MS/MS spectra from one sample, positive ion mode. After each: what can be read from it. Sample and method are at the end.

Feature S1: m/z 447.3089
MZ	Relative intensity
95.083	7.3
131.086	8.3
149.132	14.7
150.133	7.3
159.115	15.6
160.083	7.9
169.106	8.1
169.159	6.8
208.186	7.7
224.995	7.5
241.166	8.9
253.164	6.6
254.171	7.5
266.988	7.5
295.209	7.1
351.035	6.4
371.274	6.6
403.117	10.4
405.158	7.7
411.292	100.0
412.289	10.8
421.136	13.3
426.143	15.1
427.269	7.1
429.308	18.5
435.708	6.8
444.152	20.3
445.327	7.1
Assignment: Best ion formula, uncertain: C27H43O5+. Eluted at 319 s.

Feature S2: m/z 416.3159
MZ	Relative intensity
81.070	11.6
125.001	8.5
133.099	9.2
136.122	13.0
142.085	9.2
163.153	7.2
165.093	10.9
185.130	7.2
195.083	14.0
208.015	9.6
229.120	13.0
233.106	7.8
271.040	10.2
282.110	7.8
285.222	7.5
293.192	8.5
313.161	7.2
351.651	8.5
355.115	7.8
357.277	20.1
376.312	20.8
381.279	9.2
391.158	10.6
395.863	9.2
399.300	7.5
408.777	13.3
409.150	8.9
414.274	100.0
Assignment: Best ion formula, uncertain: C26H42NO3+. Some main peaks are unassigned, so the spectrum may be mixed. Eluted at 302 s.

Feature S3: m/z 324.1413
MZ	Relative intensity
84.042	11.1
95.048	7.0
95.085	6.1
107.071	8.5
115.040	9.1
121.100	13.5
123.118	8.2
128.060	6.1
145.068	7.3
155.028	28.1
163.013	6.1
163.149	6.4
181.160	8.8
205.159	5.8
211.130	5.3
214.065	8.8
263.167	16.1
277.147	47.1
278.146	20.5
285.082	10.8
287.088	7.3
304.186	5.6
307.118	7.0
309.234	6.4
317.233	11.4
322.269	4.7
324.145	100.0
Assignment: Small ions: 121.100 C9H13+, 95.085 C7H11+. No formula scored well. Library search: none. Eluted at 318 s.

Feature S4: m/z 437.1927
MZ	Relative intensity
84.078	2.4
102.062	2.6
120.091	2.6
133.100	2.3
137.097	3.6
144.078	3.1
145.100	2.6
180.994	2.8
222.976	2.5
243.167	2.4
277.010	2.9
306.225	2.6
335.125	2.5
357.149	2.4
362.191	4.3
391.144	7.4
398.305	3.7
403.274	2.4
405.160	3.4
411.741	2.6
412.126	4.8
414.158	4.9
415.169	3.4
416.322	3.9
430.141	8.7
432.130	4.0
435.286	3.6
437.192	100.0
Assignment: Best ion formula, uncertain: C24H30NaO6+. This scan alone may not settle the call. Eluted at 317 s.

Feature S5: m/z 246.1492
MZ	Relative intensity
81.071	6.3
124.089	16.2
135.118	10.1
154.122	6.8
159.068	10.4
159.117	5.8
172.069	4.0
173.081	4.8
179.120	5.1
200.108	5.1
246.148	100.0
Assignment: Composition C15H20NO2+; not identified further. This scan alone may not settle the call. Eluted at 268 s.

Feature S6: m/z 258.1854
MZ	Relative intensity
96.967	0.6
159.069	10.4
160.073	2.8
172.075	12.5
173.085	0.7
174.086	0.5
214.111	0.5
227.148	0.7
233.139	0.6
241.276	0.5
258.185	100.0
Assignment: Composition C17H24NO+; not identified further. This scan alone may not settle the call. Eluted at 300 s.

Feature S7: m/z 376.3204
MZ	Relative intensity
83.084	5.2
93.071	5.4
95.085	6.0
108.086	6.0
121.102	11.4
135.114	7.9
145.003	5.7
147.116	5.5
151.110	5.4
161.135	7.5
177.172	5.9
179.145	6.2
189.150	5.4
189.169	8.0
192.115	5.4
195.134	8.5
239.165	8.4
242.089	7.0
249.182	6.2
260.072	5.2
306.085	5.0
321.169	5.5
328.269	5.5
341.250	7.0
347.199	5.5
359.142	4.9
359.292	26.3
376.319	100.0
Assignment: Best ion formula, uncertain: C24H42NO2+. Eluted at 297 s.

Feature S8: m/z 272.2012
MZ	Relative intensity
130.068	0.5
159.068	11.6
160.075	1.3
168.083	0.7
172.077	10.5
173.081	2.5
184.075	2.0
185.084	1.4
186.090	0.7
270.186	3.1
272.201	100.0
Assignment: [M+H]+ of C18H25NO; best candidate, uncertain: 2-Nonylquinolin-4(1h)-One, CCCCCCCCCc1cc(=O)c2ccccc2[nH]1. Eluted at 330 s.

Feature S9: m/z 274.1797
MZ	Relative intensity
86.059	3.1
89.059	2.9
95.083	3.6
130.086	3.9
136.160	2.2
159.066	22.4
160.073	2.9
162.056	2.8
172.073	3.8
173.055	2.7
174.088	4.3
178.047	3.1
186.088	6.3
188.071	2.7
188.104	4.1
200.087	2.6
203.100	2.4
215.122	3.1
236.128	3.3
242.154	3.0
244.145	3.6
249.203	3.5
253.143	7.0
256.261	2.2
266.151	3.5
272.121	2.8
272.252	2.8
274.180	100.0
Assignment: Likely formula C17H23NO2 ([M+H]+, ion C17H24NO2+). Eluted at 303 s.

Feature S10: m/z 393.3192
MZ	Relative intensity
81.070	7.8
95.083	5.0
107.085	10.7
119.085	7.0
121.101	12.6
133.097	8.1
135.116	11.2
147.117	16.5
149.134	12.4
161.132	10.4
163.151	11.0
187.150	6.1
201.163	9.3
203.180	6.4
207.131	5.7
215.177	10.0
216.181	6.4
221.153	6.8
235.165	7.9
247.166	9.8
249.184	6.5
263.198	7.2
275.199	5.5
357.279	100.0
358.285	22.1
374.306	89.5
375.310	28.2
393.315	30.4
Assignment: Small ions: 161.132 C12H17+, 147.117 C11H15+, 135.116 C10H15+, 121.101 C9H13+, 119.085 C9H11+, 107.085 C8H11+, 81.070 C6H9+. No formula scored well. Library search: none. Eluted at 273 s.

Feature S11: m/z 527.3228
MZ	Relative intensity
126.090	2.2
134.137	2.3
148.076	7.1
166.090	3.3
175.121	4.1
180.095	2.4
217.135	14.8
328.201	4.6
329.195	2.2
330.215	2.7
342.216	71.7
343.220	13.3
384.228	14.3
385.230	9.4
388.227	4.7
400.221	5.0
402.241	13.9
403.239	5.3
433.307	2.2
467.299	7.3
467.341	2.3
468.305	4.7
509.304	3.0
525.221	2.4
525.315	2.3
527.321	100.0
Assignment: Best ion formula, uncertain: C29H43N4O5+. Eluted at 273 s.
Fragment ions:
m/z 148.076 C9H10NO+
m/z 328.201 C19H26N3O2+
m/z 342.216 C20H28N3O2+
m/z 384.228 C22H30N3O3+
m/z 388.227 C26H30NO2+
m/z 400.221 C22H30N3O4+
m/z 402.241 C27H32NO2+
m/z 403.239 C26H31N2O2+
m/z 467.299 C27H39N4O3+

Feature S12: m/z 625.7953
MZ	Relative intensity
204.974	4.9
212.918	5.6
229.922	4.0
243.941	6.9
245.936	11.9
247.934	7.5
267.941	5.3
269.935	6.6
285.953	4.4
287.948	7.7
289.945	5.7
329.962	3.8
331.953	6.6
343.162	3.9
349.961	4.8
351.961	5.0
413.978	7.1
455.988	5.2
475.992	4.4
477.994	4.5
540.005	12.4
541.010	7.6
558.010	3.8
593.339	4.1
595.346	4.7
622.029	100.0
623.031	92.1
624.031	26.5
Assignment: Reads as inorganic or metal-containing ion. Eluted at 288 s.

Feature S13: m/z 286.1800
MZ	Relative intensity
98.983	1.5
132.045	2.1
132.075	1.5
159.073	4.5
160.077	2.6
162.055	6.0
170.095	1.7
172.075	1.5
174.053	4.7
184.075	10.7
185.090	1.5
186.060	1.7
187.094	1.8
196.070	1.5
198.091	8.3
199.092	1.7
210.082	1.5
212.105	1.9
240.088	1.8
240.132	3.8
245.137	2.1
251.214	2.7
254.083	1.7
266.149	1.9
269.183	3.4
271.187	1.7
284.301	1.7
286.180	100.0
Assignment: Tentative formulas, best first: C18H24NO2+, score 0.17. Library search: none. Eluted at 323 s.

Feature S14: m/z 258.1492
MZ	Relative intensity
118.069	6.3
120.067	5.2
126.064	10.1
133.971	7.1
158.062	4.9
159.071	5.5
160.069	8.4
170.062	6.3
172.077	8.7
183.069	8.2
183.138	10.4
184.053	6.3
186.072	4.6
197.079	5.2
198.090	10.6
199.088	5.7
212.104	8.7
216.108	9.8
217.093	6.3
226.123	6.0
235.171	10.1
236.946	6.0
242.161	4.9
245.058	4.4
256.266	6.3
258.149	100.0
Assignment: Best ion formula, uncertain: C16H20NO2+. Eluted at 279 s.

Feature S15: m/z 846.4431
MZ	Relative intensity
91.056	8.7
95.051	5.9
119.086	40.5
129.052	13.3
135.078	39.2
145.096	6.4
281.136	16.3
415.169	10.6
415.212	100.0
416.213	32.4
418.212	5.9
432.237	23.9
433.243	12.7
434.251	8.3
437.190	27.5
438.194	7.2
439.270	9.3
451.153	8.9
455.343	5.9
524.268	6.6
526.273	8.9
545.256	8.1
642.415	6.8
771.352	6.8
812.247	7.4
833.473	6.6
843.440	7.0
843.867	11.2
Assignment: Small ions: 145.096 C6H13N2O2+, 119.086 C9H11+. No formula scored well. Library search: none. Eluted at 317 s.

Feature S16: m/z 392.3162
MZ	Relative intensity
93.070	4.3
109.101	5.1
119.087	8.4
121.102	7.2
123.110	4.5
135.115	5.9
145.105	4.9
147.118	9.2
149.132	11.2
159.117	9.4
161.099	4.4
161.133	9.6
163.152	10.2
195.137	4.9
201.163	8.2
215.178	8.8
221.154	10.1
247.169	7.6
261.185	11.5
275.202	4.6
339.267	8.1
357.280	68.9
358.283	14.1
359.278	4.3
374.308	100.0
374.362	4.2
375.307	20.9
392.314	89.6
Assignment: Composition C24H42NO3+; not identified further. Eluted at 283 s.

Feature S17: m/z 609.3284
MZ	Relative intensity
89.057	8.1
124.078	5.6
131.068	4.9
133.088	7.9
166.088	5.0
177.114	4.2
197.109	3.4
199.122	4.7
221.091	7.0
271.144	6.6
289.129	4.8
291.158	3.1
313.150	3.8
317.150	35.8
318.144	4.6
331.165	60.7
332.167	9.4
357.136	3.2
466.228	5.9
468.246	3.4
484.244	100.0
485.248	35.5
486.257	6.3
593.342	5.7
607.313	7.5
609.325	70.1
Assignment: Likely formula C33H44N4O7 ([M+H]+, ion C33H45N4O7+). This scan alone may not settle the call. Eluted at 271 s.
Fragment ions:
m/z 199.122 C13H15N2+
m/z 221.091 C11H13N2O3+
m/z 271.144 C16H19N2O2+
m/z 317.150 C17H21N2O4+
m/z 318.144 C16H20N3O4+
m/z 331.165 C18H23N2O4+
m/z 484.244 C26H34N3O6+
m/z 486.257 C26H36N3O6+
m/z 609.325 precursor

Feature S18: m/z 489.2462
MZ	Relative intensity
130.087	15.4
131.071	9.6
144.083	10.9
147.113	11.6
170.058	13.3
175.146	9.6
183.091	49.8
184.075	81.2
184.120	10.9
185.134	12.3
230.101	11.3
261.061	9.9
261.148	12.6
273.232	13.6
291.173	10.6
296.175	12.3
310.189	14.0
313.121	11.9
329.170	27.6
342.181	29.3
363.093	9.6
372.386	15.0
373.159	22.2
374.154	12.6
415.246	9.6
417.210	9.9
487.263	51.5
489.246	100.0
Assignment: Mass differences fit C2H2O3 to 415.246. Small ions: 131.071 C6H11O3+. No formula scored well. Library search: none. Eluted at 267 s.

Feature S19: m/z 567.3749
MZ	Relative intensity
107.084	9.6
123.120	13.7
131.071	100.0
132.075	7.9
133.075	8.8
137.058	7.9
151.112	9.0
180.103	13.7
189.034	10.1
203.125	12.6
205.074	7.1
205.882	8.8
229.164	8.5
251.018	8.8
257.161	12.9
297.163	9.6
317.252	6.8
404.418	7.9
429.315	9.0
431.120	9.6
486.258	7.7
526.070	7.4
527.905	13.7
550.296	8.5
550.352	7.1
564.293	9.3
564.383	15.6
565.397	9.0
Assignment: Small ions: 151.112 C10H15O+, 131.071 C6H11O3+. No formula scored well. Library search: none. Eluted at 295 s.

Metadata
Species: Homo sapiens
MS platform: maXis impact HD
Preparation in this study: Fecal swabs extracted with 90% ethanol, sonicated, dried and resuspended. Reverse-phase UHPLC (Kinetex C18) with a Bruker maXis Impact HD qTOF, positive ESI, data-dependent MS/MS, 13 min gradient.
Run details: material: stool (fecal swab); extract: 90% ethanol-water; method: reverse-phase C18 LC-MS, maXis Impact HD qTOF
Title: American Gut Phase 1 - Metabolomics
